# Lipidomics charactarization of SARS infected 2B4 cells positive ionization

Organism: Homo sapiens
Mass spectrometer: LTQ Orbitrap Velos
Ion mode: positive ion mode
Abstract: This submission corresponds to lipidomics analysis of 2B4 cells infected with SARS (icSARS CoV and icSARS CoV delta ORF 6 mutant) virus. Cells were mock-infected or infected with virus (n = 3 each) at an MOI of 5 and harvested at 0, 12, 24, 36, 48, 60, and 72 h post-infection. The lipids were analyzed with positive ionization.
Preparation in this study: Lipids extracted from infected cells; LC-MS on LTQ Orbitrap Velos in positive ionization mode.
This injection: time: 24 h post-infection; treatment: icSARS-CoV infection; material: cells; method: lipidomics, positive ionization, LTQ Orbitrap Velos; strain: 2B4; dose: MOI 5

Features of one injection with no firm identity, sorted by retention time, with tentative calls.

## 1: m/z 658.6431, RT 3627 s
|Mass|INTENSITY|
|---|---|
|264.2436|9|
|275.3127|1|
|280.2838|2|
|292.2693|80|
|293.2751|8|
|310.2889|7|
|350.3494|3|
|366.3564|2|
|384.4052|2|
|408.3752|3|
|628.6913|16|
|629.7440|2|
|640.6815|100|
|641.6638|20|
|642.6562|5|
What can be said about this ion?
Ion formula C44H84NO2+; adduct and structure open. A better scan would help confirm this. Some main peaks are unassigned, so the spectrum may be mixed.

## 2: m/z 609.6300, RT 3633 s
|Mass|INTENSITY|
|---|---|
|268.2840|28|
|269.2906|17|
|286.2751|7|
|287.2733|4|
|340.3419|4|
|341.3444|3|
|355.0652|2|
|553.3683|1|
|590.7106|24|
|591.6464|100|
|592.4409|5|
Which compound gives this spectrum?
Likely inorganic or metal-containing ion.

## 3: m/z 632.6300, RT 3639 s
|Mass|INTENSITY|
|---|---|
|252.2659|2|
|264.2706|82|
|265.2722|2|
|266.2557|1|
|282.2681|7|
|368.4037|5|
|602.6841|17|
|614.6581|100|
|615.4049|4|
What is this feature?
Ion formula probably C42H82NO2+. A better scan would help confirm this. Some main peaks are unassigned, so the spectrum may be mixed.

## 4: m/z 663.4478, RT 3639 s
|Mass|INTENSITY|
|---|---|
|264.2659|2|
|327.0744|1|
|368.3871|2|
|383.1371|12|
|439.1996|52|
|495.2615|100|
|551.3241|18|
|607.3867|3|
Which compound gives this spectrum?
Likely Tris(2,4-di-tert-butylphenyl)phosphate, CC(C)(C)c1ccc(OP(=O)(Oc2ccc(C(C)(C)C)cc2C(C)(C)C)Oc2ccc(C(C)(C)C)cc2C(C)(C)C)c(C(C)(C)C)c1 or a close isomer (C42H63O4P, [M+H]+). Likely class: Organic phosphoric acids and derivatives.
Peak assignments: 383.1371 C22H24O4P+; 439.1996 C26H32O4P+; 495.2615 C30H40O4P+; 551.3241 C34H48O4P+
Candidates for C42H63O4P [M+H]+, with the chance of each: Tris(2,4-di-tert-butylphenyl)phosphate, CC(C)(C)c1ccc(OP(=O)(Oc2ccc(C(C)(C)C)cc2C(C)(C)C)Oc2ccc(C(C)(C)C)cc2C(C)(C)C)c(C(C)(C)C)c1: 43%; tris(3,5-ditert-butylphenyl) phosphate, CC(C)(C)c1cc(OP(=O)(Oc2cc(C(C)(C)C)cc(C(C)(C)C)c2)Oc2cc(C(C)(C)C)cc(C(C)(C)C)c2)cc(C(C)(C)C)c1: 3%; other: 54%

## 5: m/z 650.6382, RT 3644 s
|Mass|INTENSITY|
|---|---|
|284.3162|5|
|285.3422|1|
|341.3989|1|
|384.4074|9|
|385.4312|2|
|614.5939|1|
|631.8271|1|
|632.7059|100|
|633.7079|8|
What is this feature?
Ion formula C42H84NO3+; adduct and structure open. A better scan would help confirm this.

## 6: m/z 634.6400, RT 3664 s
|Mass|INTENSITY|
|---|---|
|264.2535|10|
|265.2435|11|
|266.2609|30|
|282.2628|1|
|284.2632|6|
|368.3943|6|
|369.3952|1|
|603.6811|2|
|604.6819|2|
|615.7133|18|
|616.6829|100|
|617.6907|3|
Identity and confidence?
Likely inorganic or metal-containing ion. A better scan would help confirm this.

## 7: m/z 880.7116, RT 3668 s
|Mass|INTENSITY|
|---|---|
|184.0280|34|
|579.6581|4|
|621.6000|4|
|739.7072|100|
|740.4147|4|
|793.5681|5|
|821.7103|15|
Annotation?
Lipid PC O-44:4 (C52H98NO7P, [M+H]+); chains and positions are not fixed. A better scan would help confirm this.
Peak assignments: 821.7103 C51H98O5P+ loss of CHNO2

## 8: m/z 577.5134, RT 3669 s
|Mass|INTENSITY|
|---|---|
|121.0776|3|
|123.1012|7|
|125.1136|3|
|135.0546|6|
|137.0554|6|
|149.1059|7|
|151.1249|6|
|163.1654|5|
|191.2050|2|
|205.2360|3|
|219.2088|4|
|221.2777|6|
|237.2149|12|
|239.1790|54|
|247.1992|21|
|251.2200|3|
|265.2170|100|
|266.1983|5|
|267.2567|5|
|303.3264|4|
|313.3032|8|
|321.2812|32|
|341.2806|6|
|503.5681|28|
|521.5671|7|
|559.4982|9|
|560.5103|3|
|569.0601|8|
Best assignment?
Ion formula C37H69O4+; adduct and structure open. A better scan would help confirm this.

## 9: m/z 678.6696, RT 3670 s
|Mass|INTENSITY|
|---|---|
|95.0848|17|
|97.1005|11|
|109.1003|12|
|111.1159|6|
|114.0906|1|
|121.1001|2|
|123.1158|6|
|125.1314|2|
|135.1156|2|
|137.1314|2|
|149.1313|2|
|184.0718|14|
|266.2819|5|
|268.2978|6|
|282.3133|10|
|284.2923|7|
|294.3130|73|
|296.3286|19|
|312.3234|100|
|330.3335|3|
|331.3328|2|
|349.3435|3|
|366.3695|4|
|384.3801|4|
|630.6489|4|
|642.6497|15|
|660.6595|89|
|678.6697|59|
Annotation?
Tentatively the lipid Cer 44:1;O2 (C44H87NO3, [M+H]+).
Peak assignments: 95.0848 C7H11+; 97.1005 C7H13+; 109.1003 C8H13+; 111.1159 C8H15+; 123.1158 C9H15+; 266.2819 C18H36N+; 268.2978 C18H38N+; 282.3133 C19H40N+; 284.2923 C18H38NO+; 294.3130 C20H40N+; 296.3286 C20H42N+; 312.3234 C20H42NO+; 366.3695 C24H48NO+; 384.3801 C24H50NO2+; 642.6497 C44H84NO+ loss of 2 H2O; 660.6595 C44H86NO2+ loss of H2O; 678.6697 precursor

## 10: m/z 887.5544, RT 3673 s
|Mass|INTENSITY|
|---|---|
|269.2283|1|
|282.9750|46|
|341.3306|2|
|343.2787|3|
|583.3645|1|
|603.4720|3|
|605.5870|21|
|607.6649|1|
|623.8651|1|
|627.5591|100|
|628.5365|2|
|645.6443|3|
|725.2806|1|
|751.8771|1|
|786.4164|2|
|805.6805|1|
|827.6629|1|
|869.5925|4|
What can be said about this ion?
C45H85NaO13P+; most likely C45H85O13P as [M+Na]+. No structure assigned. Likely class: Glycerophospholipids. A better scan would help confirm this.

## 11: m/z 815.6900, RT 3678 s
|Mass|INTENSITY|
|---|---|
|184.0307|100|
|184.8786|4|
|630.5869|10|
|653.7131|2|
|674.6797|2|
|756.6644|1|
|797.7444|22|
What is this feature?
Ion formula probably C47H96N2O6P+. A better scan would help confirm this.

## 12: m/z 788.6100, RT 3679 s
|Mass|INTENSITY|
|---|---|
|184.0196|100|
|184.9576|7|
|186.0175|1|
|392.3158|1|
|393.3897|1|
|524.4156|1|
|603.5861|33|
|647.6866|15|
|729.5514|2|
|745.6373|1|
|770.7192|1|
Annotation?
Ion formula probably C44H87NO8P+. A better scan would help confirm this.

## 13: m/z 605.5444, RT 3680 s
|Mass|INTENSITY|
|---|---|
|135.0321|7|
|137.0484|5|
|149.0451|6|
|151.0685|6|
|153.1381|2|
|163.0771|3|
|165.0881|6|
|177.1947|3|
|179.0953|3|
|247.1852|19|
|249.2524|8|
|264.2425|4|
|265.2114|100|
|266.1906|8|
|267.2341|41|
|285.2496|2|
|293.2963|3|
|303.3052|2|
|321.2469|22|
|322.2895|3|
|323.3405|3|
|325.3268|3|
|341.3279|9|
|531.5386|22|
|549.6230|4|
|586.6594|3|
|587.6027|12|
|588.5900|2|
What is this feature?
Ion formula C39H73O4+; adduct and structure open. A better scan would help confirm this.

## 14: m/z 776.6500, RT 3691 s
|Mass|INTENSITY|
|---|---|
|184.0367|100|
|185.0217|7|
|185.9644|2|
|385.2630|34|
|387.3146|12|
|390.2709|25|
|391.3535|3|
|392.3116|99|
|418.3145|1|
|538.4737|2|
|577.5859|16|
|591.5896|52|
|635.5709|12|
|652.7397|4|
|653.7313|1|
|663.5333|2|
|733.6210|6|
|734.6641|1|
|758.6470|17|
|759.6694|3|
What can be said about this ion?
Ion formula probably C44H91NO7P+. A better scan would help confirm this.
Peak assignments: 392.3116 C24H42NO3+; 577.5859 C39H77O2+; 635.5709 C37H80O5P+

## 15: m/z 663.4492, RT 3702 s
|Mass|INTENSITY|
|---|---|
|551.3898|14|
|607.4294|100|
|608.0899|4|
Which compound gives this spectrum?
Ion formula probably C42H64O4P+. A better scan would help confirm this.

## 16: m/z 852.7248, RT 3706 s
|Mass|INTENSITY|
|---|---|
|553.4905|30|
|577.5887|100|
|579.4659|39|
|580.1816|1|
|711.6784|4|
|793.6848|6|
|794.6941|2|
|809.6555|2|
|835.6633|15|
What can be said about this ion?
Ion formula probably C51H98NO8+. A better scan would help confirm this.
Peak assignments: 577.5887 C39H77O2+; 793.6848 C49H93O7+ loss of C2H5NO

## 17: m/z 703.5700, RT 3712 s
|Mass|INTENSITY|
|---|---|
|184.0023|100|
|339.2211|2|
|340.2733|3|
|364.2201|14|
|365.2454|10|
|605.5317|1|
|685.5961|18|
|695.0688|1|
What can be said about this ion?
Formula candidates: C39H80N2O6P+, score 0.18.

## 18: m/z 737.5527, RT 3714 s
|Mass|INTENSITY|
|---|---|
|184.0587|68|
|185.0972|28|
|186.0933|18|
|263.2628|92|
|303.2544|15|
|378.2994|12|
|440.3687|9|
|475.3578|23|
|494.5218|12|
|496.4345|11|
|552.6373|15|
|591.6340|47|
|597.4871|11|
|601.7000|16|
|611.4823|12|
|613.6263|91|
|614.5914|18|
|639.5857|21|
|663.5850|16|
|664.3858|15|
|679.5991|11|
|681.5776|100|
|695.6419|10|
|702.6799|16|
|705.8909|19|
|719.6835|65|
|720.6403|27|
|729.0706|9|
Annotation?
Ion formula probably C42H78N2O6P+. A better scan would help confirm this.

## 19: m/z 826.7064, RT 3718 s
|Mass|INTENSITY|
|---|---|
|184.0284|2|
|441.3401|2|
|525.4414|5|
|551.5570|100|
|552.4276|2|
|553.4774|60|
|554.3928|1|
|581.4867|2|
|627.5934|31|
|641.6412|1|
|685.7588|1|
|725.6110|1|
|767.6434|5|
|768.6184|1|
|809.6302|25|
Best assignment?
Ion formula C49H96NO8+; adduct and structure open. A better scan would help confirm this.
Peak assignments: 553.4774 C34H65O5+
